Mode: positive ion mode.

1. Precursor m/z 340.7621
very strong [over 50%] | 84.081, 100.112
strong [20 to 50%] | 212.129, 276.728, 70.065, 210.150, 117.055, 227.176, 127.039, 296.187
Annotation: Low-mass fragments fit 127.039 C6H7O3+, 117.055 C5H9O3+, 100.112 C6H14N+, 84.081 C5H10N+, 70.065 C4H8N+. Commonly read as 84.081 (lysine or pipecolate immonium), 70.065 (proline immonium), though other structures fit. No confident formula. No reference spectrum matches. The spectrum may be mixed. Retention time: 11.9 min. Energy setting: 53.

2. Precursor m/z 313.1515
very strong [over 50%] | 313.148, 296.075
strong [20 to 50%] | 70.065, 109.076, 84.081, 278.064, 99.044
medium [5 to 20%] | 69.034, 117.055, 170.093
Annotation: Low-mass fragments fit 170.093 C7H12N3O2+, 117.055 C5H9O3+, 109.076 C6H9N2+, 99.044 C5H7O2+, 84.081 C5H10N+, 70.065 C4H8N+, 69.034 C4H5O+. Commonly read as 84.081 (lysine or pipecolate immonium), 70.065 (proline immonium), though other structures fit. No confident formula. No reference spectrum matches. The spectrum may be mixed. Retention time: 11.9 min. Energy setting: 53.

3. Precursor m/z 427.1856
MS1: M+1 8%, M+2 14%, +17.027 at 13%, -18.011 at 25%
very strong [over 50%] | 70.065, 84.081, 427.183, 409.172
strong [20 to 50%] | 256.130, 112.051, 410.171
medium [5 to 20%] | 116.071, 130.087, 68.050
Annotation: Low-mass fragments fit 130.087 C6H12NO2+, 116.071 C5H10NO2+, 112.051 C4H6N3O+, 84.081 C5H10N+, 70.065 C4H8N+, 68.050 C4H6N+. Commonly read as 84.081 (lysine or pipecolate immonium), 70.065 (proline immonium), though other structures fit. No confident formula. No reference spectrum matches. Retention time: 11.9 min. Energy setting: 53.

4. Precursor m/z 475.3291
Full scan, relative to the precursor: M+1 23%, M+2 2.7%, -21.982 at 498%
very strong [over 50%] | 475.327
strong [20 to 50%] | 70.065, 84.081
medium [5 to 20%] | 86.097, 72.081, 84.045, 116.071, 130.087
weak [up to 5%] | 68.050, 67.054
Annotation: Low-mass fragments fit 130.087 C6H12NO2+, 116.071 C5H10NO2+, 86.097 C5H12N+, 84.081 C5H10N+, 84.045 C4H6NO+, 72.081 C4H10N+, 70.065 C4H8N+, 68.050 C4H6N+, 67.054 C5H7+. Commonly read as 84.081 (lysine or pipecolate immonium), 84.045 (glutamate or glutamine fragment), 70.065 (proline immonium), though other structures fit. No confident formula. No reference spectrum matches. Retention time: 11.9 min. Energy setting: 53.

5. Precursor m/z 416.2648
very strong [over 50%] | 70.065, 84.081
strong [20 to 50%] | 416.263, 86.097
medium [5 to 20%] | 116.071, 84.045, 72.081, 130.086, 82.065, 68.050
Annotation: Best ion formula, uncertain: C21H38NO7+. This spectrum alone may not be enough to confirm it. The spectrum may be mixed. Retention time: 12.0 min. Energy setting: 53.

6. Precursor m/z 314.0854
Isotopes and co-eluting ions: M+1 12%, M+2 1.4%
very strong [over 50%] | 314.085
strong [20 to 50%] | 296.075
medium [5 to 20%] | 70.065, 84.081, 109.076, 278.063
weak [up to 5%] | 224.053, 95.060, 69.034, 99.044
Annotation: Precursor loses H2O to 296.075, 2 H2O to 278.063. Low-mass fragments fit 109.076 C6H9N2+, 99.044 C5H7O2+, 95.060 C5H7N2+, 84.081 C5H10N+, 70.065 C4H8N+, 69.034 C4H5O+. Commonly read as 84.081 (lysine or pipecolate immonium), 70.065 (proline immonium), though other structures fit. Ranked ion formulas (unconfirmed): C9H20N3O5S2+ 0.08. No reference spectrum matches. Retention time: 12.0 min. Energy setting: 53.

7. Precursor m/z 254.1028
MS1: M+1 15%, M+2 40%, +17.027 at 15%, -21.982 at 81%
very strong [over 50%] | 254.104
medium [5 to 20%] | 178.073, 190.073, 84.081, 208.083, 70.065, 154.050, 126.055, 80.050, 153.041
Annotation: Best ion formula, uncertain: C12H16NO5+. This spectrum alone may not be enough to confirm it. Retention time: 12.1 min. Energy setting: 53.
Annotated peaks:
- m/z 254.104 C12H16NO5+ (precursor)
- m/z 154.050 C7H8NO3+
- m/z 126.055 C6H8NO2+
- m/z 84.081 C5H10N+
- m/z 80.050 C5H6N+
- m/z 70.065 C4H8N+

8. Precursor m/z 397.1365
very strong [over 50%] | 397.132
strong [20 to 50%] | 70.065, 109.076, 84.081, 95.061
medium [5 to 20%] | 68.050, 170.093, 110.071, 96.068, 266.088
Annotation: Low-mass fragments fit 170.093 C7H12N3O2+, 109.076 C6H9N2+, 95.061 C5H7N2+, 84.081 C5H10N+, 70.065 C4H8N+, 68.050 C4H6N+. Commonly read as 84.081 (lysine or pipecolate immonium), 70.065 (proline immonium), though other structures fit. Ranked ion formulas (unconfirmed): C16H21N4O8+ 0.30. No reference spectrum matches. Retention time: 12.1 min. Energy setting: 53.

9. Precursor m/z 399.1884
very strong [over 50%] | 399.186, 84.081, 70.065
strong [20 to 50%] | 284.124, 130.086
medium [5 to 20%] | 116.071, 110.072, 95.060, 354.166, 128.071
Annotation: Ranked ion formulas (unconfirmed): C17H27N4O7+ 0.85. Top candidate: [M+H]+ of C17H26N4O7. If C17H27N4O7+: main product ions: 354.166 C16H24N3O6+, 284.124 C12H18N3O5+, 130.086 C6H12NO2+, 128.071 C6H10NO2+, 116.071 C5H10NO2+, 110.072 C5H8N3+, 95.060 C5H7N2+, 84.081 C5H10N+, 70.065 C4H8N+. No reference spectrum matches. The spectrum may be mixed. Retention time: 12.1 min. Energy setting: 53.

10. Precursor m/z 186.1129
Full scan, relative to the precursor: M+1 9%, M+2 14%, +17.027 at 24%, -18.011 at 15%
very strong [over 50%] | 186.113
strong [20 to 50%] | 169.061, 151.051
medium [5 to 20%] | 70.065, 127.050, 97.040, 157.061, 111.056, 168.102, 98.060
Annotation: Best ion formula, uncertain: C9H16NO3+. Retention time: 12.1 min. Energy setting: 53.

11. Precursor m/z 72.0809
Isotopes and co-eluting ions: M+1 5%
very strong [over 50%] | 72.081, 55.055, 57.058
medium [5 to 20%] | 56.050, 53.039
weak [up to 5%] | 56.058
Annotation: Ion C4H10N+, likely [M+H]+ of C4H9N; structure open. Retention time: 12.1 min. Energy setting: 53.
Annotated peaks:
- m/z 72.081 C4H10N+ (precursor)
- m/z 56.050 C3H6N+ (CH4 lost)
- m/z 55.055 C4H7+ (NH3 lost)
Ranked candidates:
- Pyrrolidine, C1CCNC1 as [M+H]+: 42%
- 1-amino-2-methylpropan-2-ol, CC(C)(O)CN as [M+H-H2O]+: 5%
- none of these: 53%

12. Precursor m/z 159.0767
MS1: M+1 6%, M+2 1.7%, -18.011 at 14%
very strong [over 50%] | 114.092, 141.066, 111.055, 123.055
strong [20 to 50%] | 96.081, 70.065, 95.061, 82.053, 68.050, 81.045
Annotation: Best ion formula, uncertain: C6H11N2O3+. Retention time: 12.1 min. Energy setting: 53.
Annotated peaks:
- m/z 141.066 C6H9N2O2+ (H2O lost)
- m/z 123.055 C6H7N2O+ (2 H2O lost)
- m/z 111.055 C5H7N2O+ (CH4O2 lost)
- m/z 95.061 C5H7N2+ (CH2O2 + H2O lost)
- m/z 81.045 C4H5N2+ (C2H6O3 lost)
- m/z 70.065 C4H8N+ (C2H3NO3 lost)
- m/z 68.050 C4H6N+ (C2H5NO3 lost)

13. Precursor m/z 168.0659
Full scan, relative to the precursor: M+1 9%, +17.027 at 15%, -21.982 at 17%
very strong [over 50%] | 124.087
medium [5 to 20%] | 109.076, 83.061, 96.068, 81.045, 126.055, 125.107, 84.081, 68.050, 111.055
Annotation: Best ion formula, uncertain: C8H10NO3+. Much of the strong signal is not assigned to this ion. Retention time: 12.1 min. Energy setting: 53.

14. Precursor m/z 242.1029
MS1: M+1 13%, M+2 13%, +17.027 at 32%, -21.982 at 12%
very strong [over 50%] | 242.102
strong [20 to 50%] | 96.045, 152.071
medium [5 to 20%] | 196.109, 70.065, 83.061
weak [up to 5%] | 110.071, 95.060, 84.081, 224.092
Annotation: Precursor loses H2O to 224.092, C6H10O4 to 96.045. Low-mass fragments fit 152.071 C8H10NO2+, 110.071 C5H8N3+, 96.045 C5H6NO+, 95.060 C5H7N2+, 84.081 C5H10N+, 83.061 C4H7N2+, 70.065 C4H8N+. Commonly read as 70.065 (proline immonium), though other structures fit. No confident formula. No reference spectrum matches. Retention time: 12.1 min. Energy setting: 53.

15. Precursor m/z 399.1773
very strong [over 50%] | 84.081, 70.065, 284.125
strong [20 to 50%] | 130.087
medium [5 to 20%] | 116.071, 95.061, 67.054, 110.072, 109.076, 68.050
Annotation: Ranked ion formulas (unconfirmed): C18H27N2O8+ 0.70. Top candidate: [M+H]+ of C18H26N2O8. If C18H27N2O8+: fragments: 130.087 C6H12NO2+, 116.071 C5H10NO2+, 109.076 C6H9N2+, 95.061 C5H7N2+, 84.081 C5H10N+, 70.065 C4H8N+, 68.050 C4H6N+, 67.054 C5H7+. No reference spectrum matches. The spectrum may be mixed. Retention time: 12.2 min. Energy setting: 53.

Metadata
Species named by the depositors: Mus musculus
Mass spectrometer: Thermo Q Exactive Orbitrap
Study design: Germ-free NOD mice were colonized with stool microbiota from human trial participants who did or did not respond to short-chain fatty acid biotherapy. Stool metabolomes of the pups were compared between mice receiving responder and non-responder microbiota.
Run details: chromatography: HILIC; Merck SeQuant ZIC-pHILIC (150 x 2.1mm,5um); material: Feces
Title: Human to mouse microbiota transfer model demonstrates disease-modifying effects of the short-chain fatty acid biotherapy modified microbiota
Repository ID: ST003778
